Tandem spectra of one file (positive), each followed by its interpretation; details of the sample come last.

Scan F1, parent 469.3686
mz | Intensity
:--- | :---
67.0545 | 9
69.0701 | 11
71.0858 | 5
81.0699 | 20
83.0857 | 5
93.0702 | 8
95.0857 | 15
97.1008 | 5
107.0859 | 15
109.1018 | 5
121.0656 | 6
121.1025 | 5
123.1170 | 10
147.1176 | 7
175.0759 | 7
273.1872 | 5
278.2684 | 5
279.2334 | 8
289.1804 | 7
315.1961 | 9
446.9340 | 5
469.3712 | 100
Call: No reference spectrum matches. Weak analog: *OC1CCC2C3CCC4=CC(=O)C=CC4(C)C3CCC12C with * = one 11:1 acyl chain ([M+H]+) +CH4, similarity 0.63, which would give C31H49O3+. Formula candidates: C31H49O3+ (92% of fragment height). If right, neutral C31H48O3, [M+H]+. If C31H49O3+: fragment formulas: 315.1961 C20H27O3+, 289.1804 C18H25O3+, 279.2334 C18H31O2+, 273.1872 C18H25O2+, 175.0759 C11H11O2+, 147.1176 C11H15+, 123.1170 C9H15+, 121.1025 C9H13+, 121.0656 C8H9O+, 109.1018 C8H13+, 107.0859 C8H11+, 97.1008 C7H13+, 95.0857 C7H11+, 93.0702 C7H9+, 83.0857 C6H11+, 81.0699 C6H9+, 71.0858 C5H11+, 69.0701 C5H9+, 67.0545 C5H7+. Retention time: 527 s.

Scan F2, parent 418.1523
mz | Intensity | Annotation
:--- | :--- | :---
70.0656 | 10 | C4H8N+
72.0813 | 5 | C4H10N+
81.0342 | 4 | C5H5O+
84.0812 | 6 | C5H10N+
86.0967 | 9 | C5H12N+
88.1255 | 3 | 
107.0495 | 4 | C7H7O+
110.0607 | 69 | C6H8NO+
115.0006 | 4 | 
123.0444 | 4 | C7H7O2+
147.0807 | 4 | C10H11O+
149.0244 | 6 | C8H5O3+
153.0191 | 37 | C7H5O4+
248.1314 | 3 | 
250.1083 | 5 | C13H16NO4+
264.8369 | 4 | 
309.3654 | 4 | 
324.1235 | 6 | C19H18NO4+
400.1392 | 6 | C21H22NO7+
418.1511 | 100 | C21H24NO8+ (precursor)
Call: Likely formula C21H23NO8 ([M+H]+, ion C21H24NO8+). A better scan would help confirm this. Retention time: 245 s.

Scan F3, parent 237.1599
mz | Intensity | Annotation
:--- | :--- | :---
55.0543 | 5 | C4H7+
55.8988 | 4 | 
72.0807 | 100 | C4H10N+
89.1070 | 6 | C4H13N2+
107.0491 | 94 | C7H7O+
117.0688 | 4 | 
120.0806 | 87 | C8H10N+
121.0641 | 8 | 
149.0598 | 19 | C9H9O2+
163.1725 | 5 | 
213.9226 | 7 | 
220.1328 | 83 | 
237.1597 | 84 | C13H21N2O2+ (precursor)
Call: Tentatively N-(4-aminobutyl)-3-(4-hydroxyphenyl)propanimidic acid, NCCCCNC(=O)CCc1ccc(O)cc1 (C13H20N2O2, [M+H]+). Retention time: 169 s.
Possible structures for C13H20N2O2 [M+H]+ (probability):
  65% N-(4-aminobutyl)-3-(4-hydroxyphenyl)propanimidic acid, NCCCCNC(=O)CCc1ccc(O)cc1
  3% N-(4-aminobutyl)-3-(2-hydroxyphenyl)propanamide, NCCCCNC(=O)CCc1ccccc1O
  32% other

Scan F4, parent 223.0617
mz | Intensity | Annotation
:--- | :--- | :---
67.0545 | 8 | C5H7+
79.0545 | 6 | C6H7+
81.0703 | 22 | 
91.0545 | 4 | C7H7+
93.0704 | 4 | C7H9+
95.0496 | 4 | C6H7O+
95.0860 | 29 | 
107.0859 | 13 | C8H11+
109.1018 | 11 | 
121.1018 | 4 | 
123.0810 | 5 | C8H11O+
123.1173 | 9 | 
136.0521 | 4 | C8H8O2+•
147.0446 | 4 | C9H7O2+
151.0397 | 4 | C8H7O3+
152.0475 | 5 | C8H8O3+•
162.0326 | 3 | C9H6O3+•
163.1487 | 6 | 
180.0421 | 6 | C9H8O4+•
205.0503 | 7 | C11H9O4+
208.0376 | 7 | C10H8O5+•
223.0611 | 100 | C11H11O5+ (precursor)
Call: The ion is C11H11O5+. Retention time: 245 s.

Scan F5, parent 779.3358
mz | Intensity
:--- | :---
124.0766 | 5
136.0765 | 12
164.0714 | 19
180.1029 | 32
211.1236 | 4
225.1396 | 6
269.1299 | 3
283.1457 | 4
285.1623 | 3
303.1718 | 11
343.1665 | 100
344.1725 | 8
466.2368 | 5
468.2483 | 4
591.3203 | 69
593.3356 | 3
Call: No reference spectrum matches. No confident formula. By mass alone: 136.0765 C8H10NO+, 124.0766 C7H10NO+. Retention time: 327 s.

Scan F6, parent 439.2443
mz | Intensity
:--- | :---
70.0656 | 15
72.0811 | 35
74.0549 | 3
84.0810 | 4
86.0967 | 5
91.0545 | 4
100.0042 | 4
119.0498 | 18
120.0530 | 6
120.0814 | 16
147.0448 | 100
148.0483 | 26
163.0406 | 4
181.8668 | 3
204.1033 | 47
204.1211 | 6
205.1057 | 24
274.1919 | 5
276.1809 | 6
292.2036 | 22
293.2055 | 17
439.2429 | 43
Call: [M+H]+ of C25H31N3O4; a weak lead is Dicoumaroyl Spermidine, O=C(C=Cc1ccc(O)cc1)NCCCCNCCCNC(=O)C=Cc1ccc(O)cc1 or something close to it. What was isolated is the M+1 isotope of that ion. Retention time: 243 s.

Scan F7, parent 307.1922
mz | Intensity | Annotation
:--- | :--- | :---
55.0548 | 36 | C4H7+
57.0340 | 23 | C3H5O+
67.0547 | 19 | C5H7+
79.0547 | 24 | C6H7+
81.0704 | 30 | C6H9+
83.0495 | 88 | C5H7O+
91.0546 | 21 | C7H7+
93.0704 | 25 | C7H9+
95.0859 | 21 | C7H11+
105.0706 | 20 | C8H9+
107.0496 | 14 | C7H7O+
107.0859 | 19 | C8H11+
111.0446 | 100 | C6H7O2+
117.0703 | 13 | C9H9+
119.0864 | 14 | C9H11+
135.0810 | 14 | C9H11O+
151.0762 | 51 | C9H11O2+
152.0797 | 25 | 
261.1862 | 25 | C17H25O2+
271.1695 | 14 | C18H23O2+
289.1810 | 53 | C18H25O3+
307.1884 | 31 | C18H27O4+ (precursor)
Call: A weak lead: FA 18:5;O2, C18H26O4, [M+H]+. Retention time: 388 s.

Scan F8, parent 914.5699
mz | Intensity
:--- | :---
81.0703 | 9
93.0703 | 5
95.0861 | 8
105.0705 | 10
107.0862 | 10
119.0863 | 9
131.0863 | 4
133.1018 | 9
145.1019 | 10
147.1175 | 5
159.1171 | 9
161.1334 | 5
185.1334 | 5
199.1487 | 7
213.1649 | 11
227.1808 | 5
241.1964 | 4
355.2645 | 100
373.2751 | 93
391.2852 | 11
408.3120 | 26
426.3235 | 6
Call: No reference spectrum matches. No confident formula. By mass alone: 159.1171 C12H15+, 145.1019 C11H13+, 133.1018 C10H13+, 119.0863 C9H11+, 107.0862 C8H11+, 105.0705 C8H9+, 95.0861 C7H11+, 93.0703 C7H9+, 81.0703 C6H9+. Retention time: 342 s.

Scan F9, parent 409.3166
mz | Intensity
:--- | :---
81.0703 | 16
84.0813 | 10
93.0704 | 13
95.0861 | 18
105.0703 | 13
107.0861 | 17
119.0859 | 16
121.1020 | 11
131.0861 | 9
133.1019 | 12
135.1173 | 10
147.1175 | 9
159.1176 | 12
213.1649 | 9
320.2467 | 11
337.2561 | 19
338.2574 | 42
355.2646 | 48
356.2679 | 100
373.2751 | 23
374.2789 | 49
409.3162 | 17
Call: The ion is C24H42NO4+. What was isolated is the M+1 isotope of that ion. Retention time: 420 s.

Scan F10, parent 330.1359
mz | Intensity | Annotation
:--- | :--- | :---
56.0500 | 11 | C3H6N+
70.0656 | 90 | C4H8N+
74.0605 | 25 | C3H8NO+
84.0448 | 6 | C4H6NO+
86.0603 | 7 | C4H8NO+
86.0968 | 47 | C5H12N+
101.0716 | 13 | 
116.0713 | 100 | C5H10NO2+
120.0813 | 49 | C8H10N+
121.0847 | 20 | 
126.1287 | 5 | 
142.1225 | 6 | 
143.1190 | 5 | 
171.1140 | 10 | 
187.1451 | 67 | 
198.0928 | 6 | C13H12NO+
199.1085 | 9 | 
215.1399 | 24 | 
229.1555 | 11 | 
240.1026 | 8 | C15H14NO2+
284.0932 | 15 | C16H14NO4+
286.1451 | 9 | C17H20NO3+
Call: Best ion formula, uncertain: C18H20NO5+. A better scan would help confirm this. Retention time: 214 s.

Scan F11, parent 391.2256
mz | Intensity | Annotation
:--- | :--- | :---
69.0701 | 7 | C5H9+
95.0859 | 6 | C7H11+
105.0704 | 6 | C8H9+
119.0863 | 6 | C9H11+
121.1017 | 4 | C9H13+
133.1015 | 5 | C10H13+
163.0999 | 7 | C10H13NO+•
205.0747 | 4 | C11H11NO3+•
218.1187 | 4 | C13H16NO2+
230.1181 | 4 | C14H16NO2+
234.1136 | 24 | C13H16NO3+
271.0247 | 28 | 
277.1557 | 25 | C15H21N2O3+
285.1256 | 5 | 
288.1458 | 4 | 
289.1552 | 5 | C16H21N2O3+
302.1773 | 5 | C18H24NO3+
345.2189 | 36 | C20H29N2O3+
355.2636 | 9 | 
373.2110 | 8 | 
373.2749 | 6 | 
391.2235 | 100 | C21H31N2O5+ (precursor)
Call: Best ion formula, uncertain: C21H31N2O5+. Retention time: 365 s.

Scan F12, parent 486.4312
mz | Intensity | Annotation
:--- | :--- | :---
67.0544 | 12 | C5H7+
81.0698 | 19 | C6H9+
93.0700 | 11 | C7H9+
95.0492 | 12 | C6H7O+
95.0857 | 38 | C7H11+
105.0700 | 9 | C8H9+
107.0855 | 18 | C8H11+
109.1014 | 61 | C8H13+
111.1168 | 6 | C8H15+
119.0857 | 15 | C9H11+
121.1015 | 41 | C9H13+
123.1171 | 30 | C9H15+
133.1013 | 24 | C10H13+
135.1169 | 33 | C10H15+
147.1172 | 11 | C11H15+
163.1488 | 6 | C12H19+
177.1642 | 7 | C13H21+
191.1792 | 16 | 
203.1801 | 23 | C15H23+
233.1902 | 58 | C16H25O+
315.2679 | 7 | 
423.3617 | 100 | 
Call: The ion is C32H56NO2+. Retention time: 552 s.

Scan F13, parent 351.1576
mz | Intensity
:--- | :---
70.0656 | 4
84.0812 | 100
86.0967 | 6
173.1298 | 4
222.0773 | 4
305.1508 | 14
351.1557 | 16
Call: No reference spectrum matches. Formula candidates: C17H23N2O6+ (95% of fragment height). If right, neutral C17H22N2O6, [M+H]+. If C17H23N2O6+: assigned ions: 305.1508 C16H21N2O4+, 173.1298 C8H17N2O2+, 86.0967 C5H12N+, 84.0812 C5H10N+. Losses from the precursor: CH2O2 to 305.1508. Retention time: 224 s.

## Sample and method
Species: Mus musculus
MS platform: Q Exactive
Study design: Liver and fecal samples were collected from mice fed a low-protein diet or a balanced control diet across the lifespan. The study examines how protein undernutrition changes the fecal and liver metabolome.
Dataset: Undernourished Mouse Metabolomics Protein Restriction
